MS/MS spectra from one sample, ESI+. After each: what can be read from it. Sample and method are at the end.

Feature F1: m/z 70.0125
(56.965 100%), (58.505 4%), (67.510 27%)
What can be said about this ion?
Likely inorganic or metal-containing ion. A better scan would help confirm this. RT = 1152 s

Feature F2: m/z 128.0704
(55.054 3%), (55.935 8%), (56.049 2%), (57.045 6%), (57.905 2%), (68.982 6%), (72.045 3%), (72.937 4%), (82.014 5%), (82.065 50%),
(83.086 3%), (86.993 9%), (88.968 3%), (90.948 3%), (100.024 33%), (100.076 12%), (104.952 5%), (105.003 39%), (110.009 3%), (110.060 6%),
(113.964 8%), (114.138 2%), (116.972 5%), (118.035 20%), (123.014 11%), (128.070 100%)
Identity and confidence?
Composition C6H10NO2+; not identified further. RT = 1152 s

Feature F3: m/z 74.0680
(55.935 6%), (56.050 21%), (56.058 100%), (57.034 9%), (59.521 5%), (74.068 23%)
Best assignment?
Composition C4H9O+; not identified further. What was isolated is the M+1 isotope of that ion. RT = 1154 s

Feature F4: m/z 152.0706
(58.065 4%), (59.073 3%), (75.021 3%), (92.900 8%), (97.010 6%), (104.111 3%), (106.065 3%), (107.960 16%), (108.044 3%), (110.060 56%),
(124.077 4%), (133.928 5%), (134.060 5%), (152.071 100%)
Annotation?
Likely Acetaminophen, CC(=O)Nc1ccc(O)cc1 or a close isomer (C8H9NO2, [M+H]+). RT = 1156 s.
Ranked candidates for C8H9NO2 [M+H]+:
- 43% Acetaminophen, CC(=O)Nc1ccc(O)cc1
- 57% none of these
Peak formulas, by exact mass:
- m/z 152.071 C8H10NO2+ precursor
- m/z 134.060 C8H8NO+ loss of H2O
- m/z 110.060 C6H8NO+ loss of C2H2O
- m/z 108.044 C6H6NO+ loss of C2H4O
- m/z 106.065 C7H8N+ loss of CH2O2

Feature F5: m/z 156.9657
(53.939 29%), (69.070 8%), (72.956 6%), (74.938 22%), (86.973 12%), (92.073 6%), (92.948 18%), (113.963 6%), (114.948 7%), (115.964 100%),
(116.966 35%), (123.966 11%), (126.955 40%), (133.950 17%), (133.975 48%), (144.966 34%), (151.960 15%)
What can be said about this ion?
Likely inorganic or metal-containing ion. RT = 1158 s

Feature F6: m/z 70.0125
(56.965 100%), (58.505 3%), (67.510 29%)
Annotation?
Likely inorganic or metal-containing ion. A better scan would help confirm this. RT = 1158 s

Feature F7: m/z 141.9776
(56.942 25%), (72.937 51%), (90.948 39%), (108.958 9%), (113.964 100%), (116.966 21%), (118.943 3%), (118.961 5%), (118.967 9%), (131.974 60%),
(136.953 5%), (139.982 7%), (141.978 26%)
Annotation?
Likely inorganic or metal-containing ion. RT = 1161 s

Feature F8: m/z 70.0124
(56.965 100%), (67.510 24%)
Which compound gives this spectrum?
Likely inorganic or metal-containing ion. A better scan would help confirm this. RT = 1164 s

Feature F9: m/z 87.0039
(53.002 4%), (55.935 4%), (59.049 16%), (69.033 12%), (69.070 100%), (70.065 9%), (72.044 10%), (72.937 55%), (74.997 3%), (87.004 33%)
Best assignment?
No annotation. RT = 1166 s

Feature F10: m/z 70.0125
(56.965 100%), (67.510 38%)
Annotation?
Likely inorganic or metal-containing ion. A better scan would help confirm this. RT = 1171 s

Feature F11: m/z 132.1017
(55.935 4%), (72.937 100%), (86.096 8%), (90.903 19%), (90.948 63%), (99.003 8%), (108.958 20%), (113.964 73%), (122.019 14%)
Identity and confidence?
Composition C6H14NO2+; not identified further. Some main peaks are unassigned, so the spectrum may be mixed. RT = 1172 s

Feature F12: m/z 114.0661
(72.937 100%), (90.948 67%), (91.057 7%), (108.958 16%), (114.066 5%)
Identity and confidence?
Tentative composition C4H8N3O+. The call may need more than this one scan. Some main peaks are unassigned, so the spectrum may be mixed. RT = 1172 s

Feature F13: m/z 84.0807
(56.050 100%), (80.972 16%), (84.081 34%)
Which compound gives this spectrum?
Likely formula C5H9N ([M+H]+, ion C5H10N+). A better scan would help confirm this. RT = 1175 s.
Ranked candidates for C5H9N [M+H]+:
- 29% Pentanenitrile, CCCCC#N
- 5% 2-Methylbutyronitrile, CCC(C)C#N
- 3% 1-methyl-1-azaspiro[2.2]pentane, CN1CC12CC2
- 63% none of these
Peak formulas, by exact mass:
- m/z 84.081 C5H10N+ precursor
- m/z 56.050 C3H6N+ loss of C2H4

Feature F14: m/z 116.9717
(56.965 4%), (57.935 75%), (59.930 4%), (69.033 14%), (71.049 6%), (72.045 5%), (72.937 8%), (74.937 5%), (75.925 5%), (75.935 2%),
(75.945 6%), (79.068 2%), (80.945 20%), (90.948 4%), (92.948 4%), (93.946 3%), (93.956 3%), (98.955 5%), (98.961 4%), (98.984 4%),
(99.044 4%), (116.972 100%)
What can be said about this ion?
Likely inorganic or metal-containing ion. RT = 1176 s

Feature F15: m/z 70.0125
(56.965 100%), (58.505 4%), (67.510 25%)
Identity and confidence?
Likely inorganic or metal-containing ion. A better scan would help confirm this. RT = 1177 s

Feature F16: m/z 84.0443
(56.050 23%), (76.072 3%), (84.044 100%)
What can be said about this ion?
Likely formula C4H5NO ([M+H]+, ion C4H6NO+). A better scan would help confirm this. RT = 1180 s.
Ranked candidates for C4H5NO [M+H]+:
- 7% 3-methylideneazetidin-2-one, C=C1CNC1=O
- 4% allyl isocyanate, C=CCN=C=O
- 3% 3-ethenylaziridin-2-one, C=CC1NC1=O
- 86% none of these
Peak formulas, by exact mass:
- m/z 84.044 C4H6NO+ precursor
- m/z 56.050 C3H6N+ loss of CO

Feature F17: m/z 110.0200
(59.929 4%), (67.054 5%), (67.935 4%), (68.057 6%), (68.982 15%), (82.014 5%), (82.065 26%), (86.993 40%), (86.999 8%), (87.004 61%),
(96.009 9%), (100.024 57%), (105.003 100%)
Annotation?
Probably not a sample metabolite as such: magnesium adduct ion, MgC2H4N3O+. RT = 1180 s

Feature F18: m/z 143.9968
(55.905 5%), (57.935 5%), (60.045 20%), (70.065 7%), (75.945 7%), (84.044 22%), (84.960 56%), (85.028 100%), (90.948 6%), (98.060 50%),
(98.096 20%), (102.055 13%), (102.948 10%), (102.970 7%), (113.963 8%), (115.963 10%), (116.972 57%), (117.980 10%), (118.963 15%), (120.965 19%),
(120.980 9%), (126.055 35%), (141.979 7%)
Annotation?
Likely inorganic or metal-containing ion. RT = 1182 s

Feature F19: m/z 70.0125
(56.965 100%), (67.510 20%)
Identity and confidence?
Likely inorganic or metal-containing ion. A better scan would help confirm this. RT = 1183 s

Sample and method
Organism: Homo sapiens
Material: meconium
Method: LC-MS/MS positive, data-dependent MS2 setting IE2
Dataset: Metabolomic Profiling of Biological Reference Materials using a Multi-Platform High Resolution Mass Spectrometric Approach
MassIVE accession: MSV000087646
